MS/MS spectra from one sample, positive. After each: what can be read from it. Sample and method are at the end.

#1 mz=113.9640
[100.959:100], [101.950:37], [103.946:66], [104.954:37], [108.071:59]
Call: Likely inorganic or metal-containing ion. RT 747 s.

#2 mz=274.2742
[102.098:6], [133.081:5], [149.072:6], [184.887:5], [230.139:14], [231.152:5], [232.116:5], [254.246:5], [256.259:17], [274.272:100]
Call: Ion formula C16H36NO2+; adduct and structure open. This scan alone may not settle the call. RT 738 s.

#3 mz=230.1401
[107.061:21], [108.066:4], [124.087:28] (C6H10N3+), [125.090:4], [140.064:4], [148.087:28] (C8H10N3+ (C4H6N2 lost)), [149.081:22] (C7H9N4+ (C5H7N lost)), [172.088:9], [189.115:12], [230.140:100] (C12H16N5+ (precursor))
Call: Ion formula C12H16N5+; adduct and structure open. Likely class: Diazines. This scan alone may not settle the call. RT 739 s.

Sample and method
Source: Atta texana
Acquired on: maXis
Method: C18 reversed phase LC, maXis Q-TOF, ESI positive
Material: fungus garden
Setting: fungus garden layer D
Extract: dichloromethane-methanol (2:1)
Title: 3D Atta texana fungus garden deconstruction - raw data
Tags: Atta texana, Fungus-growing Atta texana
MassIVE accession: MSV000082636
